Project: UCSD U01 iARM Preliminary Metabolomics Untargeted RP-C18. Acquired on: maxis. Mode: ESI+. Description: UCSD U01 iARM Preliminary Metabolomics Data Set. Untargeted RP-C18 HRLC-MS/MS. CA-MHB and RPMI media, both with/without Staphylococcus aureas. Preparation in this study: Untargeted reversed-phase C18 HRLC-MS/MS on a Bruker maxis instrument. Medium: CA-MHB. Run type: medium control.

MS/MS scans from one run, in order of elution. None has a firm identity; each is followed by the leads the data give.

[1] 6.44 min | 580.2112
m/z 171.043 I 249, m/z 172.045 I 85, m/z 181.066 I 68, m/z 199.076 I 999, m/z 200.081 I 132, m/z 256.096 I 113, m/z 257.097 I 41, m/z 283.109 I 49 = C16H15N2O3+
Assignment: Best ion formula, uncertain: C30H34N3O7S+. Estimated probability 0.52.

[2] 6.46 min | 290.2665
m/z 48.916 I 105, m/z 88.078 I 319, m/z 110.075 I 114, m/z 119.087 I 98 = C9H11+, m/z 121.091 I 92, m/z 129.070 I 95, m/z 131.085 I 106, m/z 140.006 I 138, m/z 144.081 I 95, m/z 162.996 I 94, m/z 194.089 I 95, m/z 228.232 I 147 = C14H30NO+, m/z 242.248 I 999 = C15H32NO+, m/z 290.269 I 412 = C16H36NO3+ (precursor)
Assignment: Best ion formula, uncertain: C16H36NO3+. This scan alone may not settle the call. Estimated probability 0.81.

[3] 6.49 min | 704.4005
m/z 136.075 I 93 = C8H10NO+, m/z 154.159 I 170 = C10H20N+, m/z 188.144 I 402 = C13H18N+, m/z 233.128 I 819 = C13H17N2O2+, m/z 234.131 I 115, m/z 261.121 I 999, m/z 262.126 I 106, m/z 279.132 I 259, m/z 301.226 I 959, m/z 302.229 I 184, m/z 329.221 I 398, m/z 330.224 I 106, m/z 376.185 I 411, m/z 377.191 I 94
Assignment: C39H54N5O7+; most likely C39H53N5O7 as [M+H]+. No structure assigned. Class: Carboxylic acids and derivatives. Estimated probability 0.82.

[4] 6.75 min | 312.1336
m/z 140.050 I 132 = C10H6N+, m/z 149.061 I 58 = C9H9O2+, m/z 167.061 I 479 = C11H7N2+, m/z 168.064 I 47, m/z 170.964 I 45, m/z 181.075 I 62 = C12H9N2+, m/z 185.071 I 999 = C11H9N2O+, m/z 186.073 I 116, m/z 195.056 I 89 = C12H7N2O+, m/z 213.066 I 243 = C12H9N2O2+, m/z 248.117 I 197 = C16H14N3+, m/z 249.118 I 60, m/z 266.129 I 266 = C16H16N3O+, m/z 267.134 I 98
Assignment: [M+H]+ of C17H17N3O3; best candidate, uncertain: CC(C)C(NC(=O)c1cc2c(cn1)[nH]c1ccccc12)C(=O)O. Estimated probability 0.55.
Structure candidates for C17H17N3O3 [M+H]+, most likely first: CC(C)C(NC(=O)c1cc2c(cn1)[nH]c1ccccc12)C(=O)O, p=55% | CC(C)C(NC(=O)c1nccc2c1[nH]c1ccccc12)C(=O)O (in silico), p=5% | other, p=40%

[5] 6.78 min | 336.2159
m/z 91.056 I 143 = C7H7+, m/z 95.052 I 94, m/z 95.088 I 112, m/z 119.049 I 402 = C8H7O+, m/z 121.067 I 80, m/z 123.044 I 133 = C7H7O2+, m/z 136.076 I 999 = C8H10NO+, m/z 137.079 I 185, m/z 147.044 I 307 = C9H7O2+, m/z 165.055 I 235 = C9H9O3+, m/z 180.142 I 84, m/z 182.080 I 268, m/z 184.088 I 80, m/z 308.915 I 82
Assignment: [M+H]+ of C19H29NO4; a weak lead is C10:0 N-Acyl Tyrosine, CCCCCCCCCC(=O)NC(Cc1ccc(O)cc1)C(=O)O or something close to it. Class: Carboxylic acids and derivatives. This scan alone may not settle the call. Estimated probability 0.69.
Structure candidates for C19H29NO4 [M+H]+, most likely first: C10:0 N-Acyl Tyrosine, CCCCCCCCCC(=O)NC(Cc1ccc(O)cc1)C(=O)O, p=29% | other, p=71%

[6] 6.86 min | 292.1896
m/z 87.926 I 101, m/z 90.981 I 112, m/z 103.053 I 141 = C8H7+, m/z 107.054 I 95, m/z 109.104 I 82, m/z 111.073 I 80, m/z 120.081 I 999 = C8H10N+, m/z 121.086 I 143, m/z 131.047 I 83, m/z 134.890 I 95, m/z 142.028 I 84, m/z 166.085 I 154 = C9H12NO2+, m/z 179.103 I 88, m/z 213.059 I 84
Assignment: [M+H]+ of C17H25NO3; probably Phe-C8:0, CCCCCCCC(=O)NC(Cc1ccccc1)C(=O)O or a near isomer. Class: Carboxylic acids and derivatives. Estimated probability 0.75.
Structure candidates for C17H25NO3 [M+H]+, most likely first: Phe-C8:0, CCCCCCCC(=O)NC(Cc1ccccc1)C(=O)O, p=42% | other, p=58%

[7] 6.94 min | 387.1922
m/z 175.016 I 999 = C6H8O4P+, m/z 227.048 I 78 = C10H12O4P+, m/z 231.076 I 134 = C10H16O4P+, m/z 275.067 I 126 = C11H16O6P+, m/z 331.129 I 332 = C15H24O6P+, m/z 332.130 I 59
Assignment: Best ion formula, uncertain: C19H32O6P+. Estimated probability 0.66.
Structure candidates for C19H31O6P [M+H]+, most likely first: CC(C)(C)c1ccc(OP2(=O)OCC(CO)(CO)CO2)c(C(C)(C)C)c1 (in silico), p=18% | other, p=82%

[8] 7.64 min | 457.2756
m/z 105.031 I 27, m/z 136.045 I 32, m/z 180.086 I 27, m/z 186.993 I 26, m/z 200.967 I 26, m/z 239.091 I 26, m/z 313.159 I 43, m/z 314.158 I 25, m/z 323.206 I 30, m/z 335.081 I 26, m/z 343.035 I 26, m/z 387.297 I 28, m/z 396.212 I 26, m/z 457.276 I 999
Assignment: Best ion formula, uncertain: C22H42NaO8+. This ion alone may not settle the call.

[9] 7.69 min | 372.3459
m/z 64.039 I 106 = CH6NO2+, m/z 85.101 I 108 = C6H13+, m/z 92.130 I 104, m/z 95.086 I 101 = C7H11+, m/z 97.107 I 111, m/z 120.083 I 122 = C8H10N+, m/z 177.161 I 103, m/z 202.167 I 122, m/z 247.218 I 111, m/z 280.040 I 104, m/z 283.122 I 121, m/z 283.262 I 999 = C18H35O2+, m/z 284.264 I 321, m/z 316.193 I 116
Assignment: Best ion formula, uncertain: C22H46NO3+. This scan alone may not settle the call. Estimated probability 0.74.

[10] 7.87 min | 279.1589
m/z 94.048 I 97, m/z 95.003 I 91, m/z 110.049 I 99, m/z 133.061 I 101, m/z 139.116 I 94, m/z 144.042 I 92, m/z 149.024 I 999 = C8H5O3+, m/z 150.022 I 104, m/z 150.047 I 88, m/z 179.103 I 88, m/z 201.043 I 149, m/z 204.116 I 101, m/z 225.990 I 99, m/z 245.116 I 96 = C15H17O3+
Assignment: C16H23O4+; most likely C16H22O4 as [M+H]+. No structure assigned. Class: Benzene and substituted derivatives. Estimated probability 0.87.

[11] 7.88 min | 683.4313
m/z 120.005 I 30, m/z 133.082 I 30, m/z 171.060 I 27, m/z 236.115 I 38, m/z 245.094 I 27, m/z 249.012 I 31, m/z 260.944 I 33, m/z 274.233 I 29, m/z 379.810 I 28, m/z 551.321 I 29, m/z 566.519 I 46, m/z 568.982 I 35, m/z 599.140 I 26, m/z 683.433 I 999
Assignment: Best ion formula, uncertain: C35H64NaO11+. This ion alone may not settle the call.

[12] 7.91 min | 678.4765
m/z 89.060 I 231 = C4H9O2+, m/z 121.065 I 261 = C8H9O+, m/z 133.085 I 650 = C6H13O3+, m/z 147.081 I 371 = C10H11O+, m/z 165.090 I 222 = C10H13O2+, m/z 177.116 I 175, m/z 211.964 I 175, m/z 221.140 I 222 = C10H21O5+, m/z 223.154 I 166 = C10H23O5+, m/z 247.205 I 574 = C17H27O+, m/z 291.234 I 999 = C19H31O2+, m/z 292.230 I 175 = C18H30NO2+, m/z 535.310 I 186 = C26H47O11+, m/z 661.447 I 253 = C35H65O11+
Assignment: C35H68NO11+; most likely C35H64O11 as [M+NH4]+. No structure assigned. This scan alone may not settle the call. Estimated probability 0.76.
Structure candidates for C35H64O11 [M+NH4]+, most likely first: CCCCCCCCCc1ccc(OCCOCCOCCOCCOCCOCCOCCOCCOCCOCCO)cc1, p=31% | CCCCCCCCCc1ccccc1OCCOCCOCCOCCOCCOCCOCCOCCOCCOCCO, p=7% | other, p=62%

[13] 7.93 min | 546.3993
m/z 89.060 I 263, m/z 100.888 I 125, m/z 121.065 I 805 = C8H9O+, m/z 133.085 I 446, m/z 147.079 I 153, m/z 165.090 I 434 = C10H13O2+, m/z 209.118 I 146 = C12H17O3+, m/z 221.146 I 129, m/z 247.205 I 999 = C17H27O+, m/z 248.209 I 216, m/z 291.229 I 488, m/z 292.235 I 215, m/z 403.234 I 213 = C20H35O8+, m/z 421.231 I 122
Assignment: Best ion formula, uncertain: C29H56NO8+. Class: Phenol ethers. Estimated probability 0.64.
Structure candidates for C29H52O8 [M+NH4]+, most likely first: CCCCCCCCCc1ccc(OCCOCCOCCOCCOCCOCCOCCO)cc1, p=38% | other, p=62%

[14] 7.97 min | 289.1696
m/z 49.918 I 69, m/z 110.073 I 126, m/z 169.079 I 70, m/z 178.136 I 86, m/z 180.080 I 220 = C13H10N+, m/z 182.081 I 81, m/z 183.099 I 99, m/z 184.096 I 104, m/z 190.917 I 77, m/z 197.105 I 374, m/z 198.115 I 999, m/z 199.118 I 154, m/z 200.122 I 67, m/z 223.160 I 80
Assignment: [M+H]+ of C20H20N2; a weak lead is DTPD, Cc1ccccc1Nc1ccc(Nc2ccccc2C)cc1 or something close to it. Estimated probability 0.58.
Structure candidates for C20H20N2 [M+H]+, most likely first: DTPD, Cc1ccccc1Nc1ccc(Nc2ccccc2C)cc1, p=43% | 1-N,2-N-bis(2-methylphenyl)benzene-1,2-diamine, Cc1ccccc1Nc1ccccc1Nc1ccccc1C, p=4% | 1-N,3-N-bis(4-methylphenyl)benzene-1,3-diamine, Cc1ccc(Nc2cccc(Nc3ccc(C)cc3)c2)cc1, p=4% | other, p=49%

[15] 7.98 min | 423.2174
m/z 183.092 I 499 = C12H11N2+, m/z 187.088 I 123 = C11H11N2O+, m/z 212.093 I 144, m/z 239.116 I 139 = C15H15N2O+, m/z 274.112 I 99, m/z 288.112 I 533 = C18H14N3O+, m/z 289.118 I 217, m/z 331.167 I 196, m/z 353.176 I 184 = C23H21N4+, m/z 366.161 I 157 = C24H20N3O+, m/z 379.158 I 118 = C24H19N4O+, m/z 381.169 I 234 = C24H21N4O+, m/z 395.221 I 163 = C26H27N4+, m/z 423.218 I 999 = C27H27N4O+ (precursor)
Assignment: C27H27N4O+; most likely C27H26N4O as [M+H]+. No structure assigned. Estimated probability 0.87.
